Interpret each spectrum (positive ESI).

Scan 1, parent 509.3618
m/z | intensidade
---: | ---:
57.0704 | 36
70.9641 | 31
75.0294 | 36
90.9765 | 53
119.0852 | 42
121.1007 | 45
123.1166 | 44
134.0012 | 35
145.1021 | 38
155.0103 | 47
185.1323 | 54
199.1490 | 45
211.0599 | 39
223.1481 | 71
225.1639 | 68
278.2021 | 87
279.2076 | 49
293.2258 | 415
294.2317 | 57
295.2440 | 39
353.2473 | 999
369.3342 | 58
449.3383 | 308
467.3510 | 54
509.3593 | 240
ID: Tentatively dehydropachymic acid, C=C(CCC(C(=O)O)C1C(O)CC2(C)C3=CCC4C(C)(CCC(OC(C)=O)C4(C)C)C3=CCC12C)C(C)C (C33H50O5, [M+H-H2O]+). Retention 7.5 min.
Assigned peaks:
  119.0852: C9H11+
  121.1007: C9H13+
  123.1166: C9H15+
  185.1323: C14H17+
  223.1481: C17H19+
  225.1639: C17H21+
  293.2258: C22H29+
  353.2473: C24H33O2+
  467.3510: C31H47O3+
  509.3593: C33H49O4+ (precursor)
Possible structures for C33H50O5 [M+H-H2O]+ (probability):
  dehydropachymic acid, C=C(CCC(C(=O)O)C1C(O)CC2(C)C3=CCC4C(C)(CCC(OC(C)=O)C4(C)C)C3=CCC12C)C(C)C, p=0.53
  none of these, p=0.47

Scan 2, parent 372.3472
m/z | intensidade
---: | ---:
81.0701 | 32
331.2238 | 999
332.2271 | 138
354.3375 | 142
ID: Tentative composition C22H46NO3+. Some main peaks are unassigned, so the spectrum may be mixed. Retention 7.6 min.

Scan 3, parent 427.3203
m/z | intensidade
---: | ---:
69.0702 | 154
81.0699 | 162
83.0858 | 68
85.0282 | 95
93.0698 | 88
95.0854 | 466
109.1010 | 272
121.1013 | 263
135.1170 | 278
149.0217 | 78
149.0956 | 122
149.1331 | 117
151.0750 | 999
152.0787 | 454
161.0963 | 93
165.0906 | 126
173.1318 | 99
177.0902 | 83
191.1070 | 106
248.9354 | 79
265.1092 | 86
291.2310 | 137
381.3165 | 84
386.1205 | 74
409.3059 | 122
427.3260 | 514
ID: By mass alone: 173.1318 C13H17+, 135.1170 C10H15+, 121.1013 C9H13+, 109.1010 C8H13+, 95.0854 C7H11+, 93.0698 C7H9+, 85.0282 C4H5O2+, 83.0858 C6H11+, 81.0699 C6H9+, 69.0702 C5H9+. Retention 7.6 min.

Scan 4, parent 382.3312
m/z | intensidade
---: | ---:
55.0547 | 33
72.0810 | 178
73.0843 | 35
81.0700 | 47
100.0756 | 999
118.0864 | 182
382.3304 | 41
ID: Tentatively the lipid FA 18:1 amide of valine (C23H43NO3, [M+H]+). Retention 7.6 min.
Assigned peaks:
  72.0810: C4H10N+
  81.0700: C6H9+
  100.0756: C5H10NO+
  118.0864: C5H12NO2+
  382.3304: C23H44NO3+ (precursor)

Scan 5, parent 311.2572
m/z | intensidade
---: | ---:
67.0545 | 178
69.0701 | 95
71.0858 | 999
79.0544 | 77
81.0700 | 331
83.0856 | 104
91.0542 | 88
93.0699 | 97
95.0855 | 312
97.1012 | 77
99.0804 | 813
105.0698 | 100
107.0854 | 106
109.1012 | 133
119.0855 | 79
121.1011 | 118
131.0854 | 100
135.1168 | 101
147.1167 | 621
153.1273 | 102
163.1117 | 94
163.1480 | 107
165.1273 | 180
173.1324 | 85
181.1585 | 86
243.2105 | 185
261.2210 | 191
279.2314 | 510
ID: Tentatively the lipid FA 18:2;O methyl ester (C19H34O3, [M+H]+). Retention 7.7 min.
Assigned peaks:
  67.0545: C5H7+
  69.0701: C5H9+
  71.0858: C5H11+
  79.0544: C6H7+
  81.0700: C6H9+
  83.0856: C6H11+
  91.0542: C7H7+
  93.0699: C7H9+
  95.0855: C7H11+
  97.1012: C7H13+
  99.0804: C6H11O+
  105.0698: C8H9+
  107.0854: C8H11+
  109.1012: C8H13+
  119.0855: C9H11+
  121.1011: C9H13+
  131.0854: C10H11+
  135.1168: C10H15+
  147.1167: C11H15+
  153.1273: C10H17O+
  163.1117: C11H15O+
  163.1480: C12H19+
  165.1273: C11H17O+
  181.1585: C12H21O+
  243.2105: C18H27+
  261.2210: C18H29O+
  279.2314: C18H31O2+

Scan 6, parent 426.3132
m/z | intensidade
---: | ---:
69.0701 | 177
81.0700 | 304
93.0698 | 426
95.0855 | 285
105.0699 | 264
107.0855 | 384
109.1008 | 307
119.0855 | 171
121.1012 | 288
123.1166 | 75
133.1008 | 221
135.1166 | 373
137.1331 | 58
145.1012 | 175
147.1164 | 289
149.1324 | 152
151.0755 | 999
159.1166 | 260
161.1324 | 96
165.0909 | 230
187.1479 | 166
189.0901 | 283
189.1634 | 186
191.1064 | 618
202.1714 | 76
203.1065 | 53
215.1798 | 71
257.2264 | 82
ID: By mass alone: 161.1324 C12H17+, 159.1166 C12H15+, 151.0755 C9H11O2+, 149.1324 C11H17+, 147.1164 C11H15+, 145.1012 C11H13+, 135.1166 C10H15+, 133.1008 C10H13+, 123.1166 C9H15+, 121.1012 C9H13+, 119.0855 C9H11+, 109.1008 C8H13+, 107.0855 C8H11+, 105.0699 C8H9+, 95.0855 C7H11+, 93.0698 C7H9+, 81.0700 C6H9+, 69.0701 C5H9+. Retention 7.7 min.

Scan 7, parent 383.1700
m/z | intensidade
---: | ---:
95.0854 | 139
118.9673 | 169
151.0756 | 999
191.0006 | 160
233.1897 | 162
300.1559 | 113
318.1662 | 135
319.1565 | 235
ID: By mass alone: 151.0756 C9H11O2+, 95.0854 C7H11+. Retention 7.8 min.

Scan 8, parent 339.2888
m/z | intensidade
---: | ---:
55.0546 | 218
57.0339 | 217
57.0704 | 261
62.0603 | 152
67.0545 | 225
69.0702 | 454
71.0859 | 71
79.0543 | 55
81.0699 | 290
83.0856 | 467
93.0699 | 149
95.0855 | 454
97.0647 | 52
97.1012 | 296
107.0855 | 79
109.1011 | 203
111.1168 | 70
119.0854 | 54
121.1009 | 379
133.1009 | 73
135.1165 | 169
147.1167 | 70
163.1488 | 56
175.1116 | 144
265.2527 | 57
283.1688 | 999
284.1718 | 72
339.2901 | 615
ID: The ion is C21H39O3+. Retention 7.8 min.
Assigned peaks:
  55.0546: C4H7+
  57.0339: C3H5O+
  57.0704: C4H9+
  67.0545: C5H7+
  69.0702: C5H9+
  71.0859: C5H11+
  79.0543: C6H7+
  81.0699: C6H9+
  83.0856: C6H11+
  93.0699: C7H9+
  95.0855: C7H11+
  97.0647: C6H9O+
  97.1012: C7H13+
  107.0855: C8H11+
  109.1011: C8H13+
  111.1168: C8H15+
  119.0854: C9H11+
  121.1009: C9H13+
  133.1009: C10H13+
  135.1165: C10H15+
  147.1167: C11H15+
  163.1488: C12H19+
  175.1116: C12H15O+
  265.2527: C18H33O+
  339.2901: C21H39O3+ (precursor)

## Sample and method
Species: Homo sapiens
Acquired on: Q Exactive
Preparation in this study: Fecal samples resuspended in 5 or 50 percent ACN or MeOH; Q Exactive LC-MS/MS.
Sample: material: feces; extract: 50% acetonitrile
Dataset: Fecal characterization test dataset
